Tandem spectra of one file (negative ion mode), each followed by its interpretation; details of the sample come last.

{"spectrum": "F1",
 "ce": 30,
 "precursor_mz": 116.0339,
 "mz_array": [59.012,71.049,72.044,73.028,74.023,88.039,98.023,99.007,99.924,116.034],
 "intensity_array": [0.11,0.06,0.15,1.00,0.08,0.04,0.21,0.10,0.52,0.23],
 "ion": ["C2H3O2- loss of C2H3NO","","C3H6NO- loss of CO2","C3H5O2- loss of HNCO","C2H4NO2- loss of C2H2O","C3H6NO2- loss of CO","C4H4NO2- loss of H2O","C4H3O3- loss of NH3","","C4H6NO3- (precursor)"]}
Annotation: Ion C4H6NO3-, likely [M-H]- of C4H7NO3; structure open. A better scan would help confirm this. (p = 0.91) The spectrum may be mixed. Retention time: 8.9 min.
Candidates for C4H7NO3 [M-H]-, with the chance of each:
  Succinamic acid, NC(=O)CCC(=O)O: 0.44
  3-amino-2-methyl-3-oxopropanoic acid, CC(C(N)=O)C(=O)O: 0.05
  something else: 0.51

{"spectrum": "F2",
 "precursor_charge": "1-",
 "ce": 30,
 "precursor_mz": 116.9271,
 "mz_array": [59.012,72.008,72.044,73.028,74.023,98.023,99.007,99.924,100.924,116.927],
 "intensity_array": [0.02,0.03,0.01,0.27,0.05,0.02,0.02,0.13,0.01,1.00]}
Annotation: No annotation. Retention time: 8.8 min.

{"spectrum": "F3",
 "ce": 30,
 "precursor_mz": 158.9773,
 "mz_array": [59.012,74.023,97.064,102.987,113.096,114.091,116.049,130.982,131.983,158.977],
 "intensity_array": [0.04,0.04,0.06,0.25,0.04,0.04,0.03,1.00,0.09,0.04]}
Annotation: Likely magnesium adduct ion: MgC3H3O6-. (p = 0.86). Retention time: 8.8 min.

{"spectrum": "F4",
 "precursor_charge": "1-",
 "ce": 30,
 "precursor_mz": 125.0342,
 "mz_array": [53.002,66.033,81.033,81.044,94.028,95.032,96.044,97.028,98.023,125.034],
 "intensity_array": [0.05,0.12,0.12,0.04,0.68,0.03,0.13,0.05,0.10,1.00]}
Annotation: Ion C5H5N2O2-, likely [M-H]- of C5H6N2O2; structure open. Retention time: 8.9 min.

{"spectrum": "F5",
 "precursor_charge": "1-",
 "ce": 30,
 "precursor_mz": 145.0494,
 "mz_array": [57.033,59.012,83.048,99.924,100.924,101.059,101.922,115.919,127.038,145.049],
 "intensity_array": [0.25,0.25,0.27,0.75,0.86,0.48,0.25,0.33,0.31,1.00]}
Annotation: Tentative composition C6H9O4-. Another ion of the same compound would help confirm this. The spectrum may be mixed. Retention time: 8.1 min.

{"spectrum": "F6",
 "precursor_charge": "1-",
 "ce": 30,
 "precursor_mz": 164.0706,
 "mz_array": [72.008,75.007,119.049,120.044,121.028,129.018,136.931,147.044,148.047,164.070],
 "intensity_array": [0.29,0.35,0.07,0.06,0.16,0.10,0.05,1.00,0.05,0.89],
 "ion": ["C2H2NO2- loss of C7H8","","C8H7O- loss of CH3NO","C7H6NO- loss of C2H4O","C7H5O2- loss of C2H5N","","","C9H7O2- loss of NH3","","C9H10NO2- (precursor)"]}
Annotation: Tentatively Phenylalanine, NC(Cc1ccccc1)C(=O)O (C9H11NO2, [M-H]-). Likely class: Carboxylic acids and derivatives. (p = 0.53). Retention time: 8.1 min.
Candidates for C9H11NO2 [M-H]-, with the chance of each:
  Phenylalanine, NC(Cc1ccccc1)C(=O)O: 0.53
  something else: 0.47

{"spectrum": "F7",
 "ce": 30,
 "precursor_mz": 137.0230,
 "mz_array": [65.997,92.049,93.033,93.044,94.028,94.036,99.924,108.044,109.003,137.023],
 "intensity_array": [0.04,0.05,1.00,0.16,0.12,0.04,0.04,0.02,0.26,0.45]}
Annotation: Mass differences fit CO2 to 93.033. Formula candidates: C7H5O3-, score 0.70. If right, neutral C7H6O3, [M-H]-. The spectrum may be mixed. Retention time: 8.7 min.

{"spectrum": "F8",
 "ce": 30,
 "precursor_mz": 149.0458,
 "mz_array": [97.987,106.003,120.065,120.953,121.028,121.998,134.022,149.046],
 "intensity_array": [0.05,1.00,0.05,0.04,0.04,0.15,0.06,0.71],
 "ion": ["","C4N3O- loss of C2H5N","","","","","","C6H5N4O- (precursor)"]}
Annotation: Tentative composition C6H5N4O-. (p = 0.64). Retention time: 8.2 min.

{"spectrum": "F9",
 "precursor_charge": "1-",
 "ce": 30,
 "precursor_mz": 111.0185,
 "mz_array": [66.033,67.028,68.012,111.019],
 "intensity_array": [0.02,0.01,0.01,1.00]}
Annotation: Ion C4H3N2O2-, likely [M-H]- of C4H4N2O2; structure open. Retention time: 8.7 min.

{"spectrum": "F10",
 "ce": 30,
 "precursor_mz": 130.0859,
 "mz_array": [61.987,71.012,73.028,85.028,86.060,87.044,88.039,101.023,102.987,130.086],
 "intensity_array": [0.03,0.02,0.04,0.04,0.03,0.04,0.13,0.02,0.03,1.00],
 "ion": ["","C3H3O2- loss of C3H9N","C3H5O2- loss of C3H7N","C4H5O2- loss of C2H7N","C4H8NO- loss of C2H4O","C4H7O2- loss of C2H5N","C3H6NO2- loss of C3H6","","","C6H12NO2- (precursor)"]}
Annotation: Tentative composition C6H12NO2-. (p = 0.89). Retention time: 8.7 min.

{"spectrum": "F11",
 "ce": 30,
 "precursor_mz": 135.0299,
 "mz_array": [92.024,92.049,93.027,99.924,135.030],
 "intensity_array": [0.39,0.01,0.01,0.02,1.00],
 "ion": ["C4H2N3- loss of HNCO","","","","C5H3N4O- (precursor)"]}
Annotation: Ion formula C5H3N4O-; adduct and structure open. A better scan would help confirm this. (p = 0.90). Retention time: 8.7 min.

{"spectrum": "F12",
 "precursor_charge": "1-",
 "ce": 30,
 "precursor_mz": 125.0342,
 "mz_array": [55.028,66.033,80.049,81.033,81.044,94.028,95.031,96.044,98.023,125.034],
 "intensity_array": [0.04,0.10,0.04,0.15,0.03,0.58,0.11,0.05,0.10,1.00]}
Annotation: Ion C5H5N2O2-, likely [M-H]- of C5H6N2O2; structure open. Retention time: 8.1 min.

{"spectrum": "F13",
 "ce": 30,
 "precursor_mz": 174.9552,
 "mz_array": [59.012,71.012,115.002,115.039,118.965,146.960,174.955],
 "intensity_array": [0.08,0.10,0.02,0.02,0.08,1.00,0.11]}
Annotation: Likely inorganic or metal-containing ion. (p = 0.80). Retention time: 8.7 min.

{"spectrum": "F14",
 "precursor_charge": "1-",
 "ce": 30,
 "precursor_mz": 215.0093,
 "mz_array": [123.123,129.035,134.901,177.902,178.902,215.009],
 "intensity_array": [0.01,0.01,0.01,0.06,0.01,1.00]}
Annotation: Likely inorganic or metal-containing ion. (p = 0.65). Retention time: 8.6 min.

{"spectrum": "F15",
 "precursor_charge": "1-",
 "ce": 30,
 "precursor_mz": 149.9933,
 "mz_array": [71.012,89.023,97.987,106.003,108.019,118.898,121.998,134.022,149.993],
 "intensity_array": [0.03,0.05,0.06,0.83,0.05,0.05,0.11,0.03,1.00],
 "ion": ["","","","C4N3O- loss of CO2","","","C4N3O2- loss of CO","","C5N3O3- (precursor)"]}
Annotation: Ion C5N3O3-, likely [M-H]- of C5HN3O3; structure open. (p = 0.86). Retention time: 8.1 min.
Candidates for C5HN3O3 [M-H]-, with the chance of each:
  [1,3]oxazolo[5,4-d]pyrimidine-2,5-dione, O=C1N=CC2=NC(=O)OC2=N1: 0.06
  [1,2]oxazolo[3,4-d]pyridazine-3,7-dione, O=C1N=NC=C2C(=O)ON=C12: 0.05
  something else: 0.89

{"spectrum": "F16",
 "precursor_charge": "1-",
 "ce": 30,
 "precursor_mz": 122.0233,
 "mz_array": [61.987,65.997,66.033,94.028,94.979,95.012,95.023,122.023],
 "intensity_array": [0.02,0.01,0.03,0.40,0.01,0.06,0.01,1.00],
 "ion": ["","","C4H4N- loss of C2O2","C5H4NO- loss of CO","","C5H3O2- loss of HCN","","C6H4NO2- (precursor)"]}
Annotation: Ion C6H4NO2-, likely [M-H]- of C6H5NO2; structure open. (p = 0.89). Retention time: 8.8 min.

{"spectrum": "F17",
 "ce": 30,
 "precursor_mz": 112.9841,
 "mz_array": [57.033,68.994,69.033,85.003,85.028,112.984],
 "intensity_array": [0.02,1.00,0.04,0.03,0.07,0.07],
 "ion": ["","CF3- loss of CO2","","","","C2F3O2- (precursor)"]}
Annotation: Likely Trifluoroacetic acid, O=C(O)C(F)(F)F (C2HF3O2, [M-H]-). Likely class: Carboxylic acids and derivatives. (p = 0.82). Retention time: 8.8 min.
Candidates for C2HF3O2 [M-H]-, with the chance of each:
  Trifluoroacetic acid, O=C(O)C(F)(F)F: 0.82
  something else: 0.18

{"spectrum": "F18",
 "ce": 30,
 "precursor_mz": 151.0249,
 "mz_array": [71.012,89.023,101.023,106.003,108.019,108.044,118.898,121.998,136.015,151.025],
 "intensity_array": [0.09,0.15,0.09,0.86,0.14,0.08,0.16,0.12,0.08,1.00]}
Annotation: Mass differences fit CH3NO to 106.003. Formula candidates: C5H3N4O2-, score 0.69. Assuming C5H3N4O2-: fragment formulas: 121.998 C4N3O2-, 108.019 C4H2N3O-, 106.003 C4N3O-. The spectrum may be mixed. Retention time: 8.7 min.

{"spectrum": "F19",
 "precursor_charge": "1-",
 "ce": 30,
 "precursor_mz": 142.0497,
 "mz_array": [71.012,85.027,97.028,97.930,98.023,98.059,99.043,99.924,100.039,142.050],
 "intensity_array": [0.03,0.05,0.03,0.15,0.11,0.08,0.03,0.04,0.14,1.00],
 "ion": ["C3H3O2- loss of C3H5NO","C4H5O2- loss of C2H3NO","C5H5O2- loss of CH3NO","","C4H4NO2- loss of C2H4O","C5H8NO- loss of CO2","C5H7O2- loss of HNCO","","C4H6NO2- loss of C2H2O","C6H8NO3- (precursor)"]}
Annotation: Ion C6H8NO3-, likely [M-H]- of C6H9NO3; structure open. (p = 0.81). Retention time: 8.2 min.

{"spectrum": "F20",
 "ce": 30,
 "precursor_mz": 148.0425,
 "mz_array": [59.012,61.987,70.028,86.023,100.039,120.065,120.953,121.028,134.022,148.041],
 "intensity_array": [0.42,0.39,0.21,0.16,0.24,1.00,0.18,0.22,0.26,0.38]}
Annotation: Mass differences fit CH4S to 100.039. Low-mass fragments fit 86.023 C3H4NO2-, 70.028 C3H4NO-, 59.012 C2H3O2-. Retention time: 8.2 min.

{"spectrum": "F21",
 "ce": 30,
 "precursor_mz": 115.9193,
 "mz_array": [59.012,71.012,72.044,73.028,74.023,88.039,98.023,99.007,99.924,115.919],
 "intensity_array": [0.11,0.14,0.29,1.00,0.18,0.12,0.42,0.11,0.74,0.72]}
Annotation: No annotation. The spectrum may be mixed. Retention time: 8.2 min.

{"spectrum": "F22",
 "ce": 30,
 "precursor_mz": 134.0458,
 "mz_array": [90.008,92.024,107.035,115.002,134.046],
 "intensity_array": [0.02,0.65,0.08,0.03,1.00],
 "ion": ["","C4H2N3- loss of CH2N2","C4H3N4- loss of HCN","","C5H4N5- (precursor)"]}
Annotation: Ion formula C5H4N5-; adduct and structure open. A better scan would help confirm this. (p = 0.94). Retention time: 8.8 min.

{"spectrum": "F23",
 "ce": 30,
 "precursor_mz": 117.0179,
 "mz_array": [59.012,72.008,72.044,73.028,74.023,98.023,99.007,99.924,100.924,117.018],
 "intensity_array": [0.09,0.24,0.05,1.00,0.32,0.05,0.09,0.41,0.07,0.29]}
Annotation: Mass differences fit CO2 to 73.028. Low-mass fragments fit 73.028 C3H5O2-, 72.008 C2H2NO2-, 59.012 C2H3O2-. The spectrum may be mixed. Retention time: 8.1 min.

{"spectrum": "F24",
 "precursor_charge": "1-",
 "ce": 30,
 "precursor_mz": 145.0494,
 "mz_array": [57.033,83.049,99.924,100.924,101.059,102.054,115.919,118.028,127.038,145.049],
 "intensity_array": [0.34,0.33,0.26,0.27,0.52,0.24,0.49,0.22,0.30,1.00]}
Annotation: Ion formula C6H9O4-; adduct and structure open. Retention time: 8.9 min.

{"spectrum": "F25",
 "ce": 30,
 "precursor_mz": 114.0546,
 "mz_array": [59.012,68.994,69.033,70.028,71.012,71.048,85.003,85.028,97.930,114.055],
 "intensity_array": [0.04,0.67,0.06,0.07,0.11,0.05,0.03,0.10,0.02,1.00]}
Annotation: Ion C5H8NO2-, likely [M-H]- of C5H9NO2; structure open. Retention time: 8.8 min.

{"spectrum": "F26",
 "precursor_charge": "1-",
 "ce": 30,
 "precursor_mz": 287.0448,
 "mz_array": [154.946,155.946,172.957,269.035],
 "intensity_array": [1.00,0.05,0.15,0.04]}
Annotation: Likely inorganic or metal-containing ion. (p = 0.80). Retention time: 8.8 min.

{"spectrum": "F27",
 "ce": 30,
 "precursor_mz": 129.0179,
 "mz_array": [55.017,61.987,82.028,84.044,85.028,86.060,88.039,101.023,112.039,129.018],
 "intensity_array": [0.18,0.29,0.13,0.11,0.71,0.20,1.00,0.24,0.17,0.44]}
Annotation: Tentative composition C5H5O4-. May be an in-source fragment. The spectrum may be mixed. Retention time: 8.1 min.

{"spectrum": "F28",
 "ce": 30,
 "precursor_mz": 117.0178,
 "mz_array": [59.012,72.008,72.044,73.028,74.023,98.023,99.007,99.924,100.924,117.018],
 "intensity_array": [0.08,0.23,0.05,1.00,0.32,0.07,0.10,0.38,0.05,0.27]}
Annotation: Mass differences fit CO2 to 73.028. Low-mass fragments fit 73.028 C3H5O2-, 72.008 C2H2NO2-, 59.012 C2H3O2-. The spectrum may be mixed. Retention time: 8.9 min.

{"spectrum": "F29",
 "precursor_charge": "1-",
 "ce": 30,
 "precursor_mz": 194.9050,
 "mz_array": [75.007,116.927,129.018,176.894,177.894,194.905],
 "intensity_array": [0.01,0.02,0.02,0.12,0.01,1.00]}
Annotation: Likely inorganic or metal-containing ion. (p = 0.80). Retention time: 8.8 min.

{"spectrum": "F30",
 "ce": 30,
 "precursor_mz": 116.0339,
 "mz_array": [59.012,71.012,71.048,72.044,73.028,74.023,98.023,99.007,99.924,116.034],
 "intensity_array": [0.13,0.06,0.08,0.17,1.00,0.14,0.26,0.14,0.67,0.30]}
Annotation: Mass differences fit HNCO to 73.028. Low-mass fragments fit 74.023 C2H4NO2-, 73.028 C3H5O2-, 72.044 C3H6NO-, 71.012 C3H3O2-, 59.012 C2H3O2-. The spectrum may be mixed. Retention time: 8.1 min.

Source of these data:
Sample origin: Mus musculus
Mass spectrometer: Thermo Q Exactive Orbitrap
Study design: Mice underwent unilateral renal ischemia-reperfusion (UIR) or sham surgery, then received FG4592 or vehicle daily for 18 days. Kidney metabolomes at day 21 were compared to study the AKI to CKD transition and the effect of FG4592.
Preparation in this study: 20 mg kidney homogenized in cold methanol with 2-chlorophenylalanine, filtered; HSS T3 reversed-phase UPLC, Q Exactive Orbitrap, positive and negative modes.
This injection: material: kidney; strain: C57BL/6; treatment: unilateral ischemia-reperfusion (UIR); time: day 21 after surgery; method: negative mode
Data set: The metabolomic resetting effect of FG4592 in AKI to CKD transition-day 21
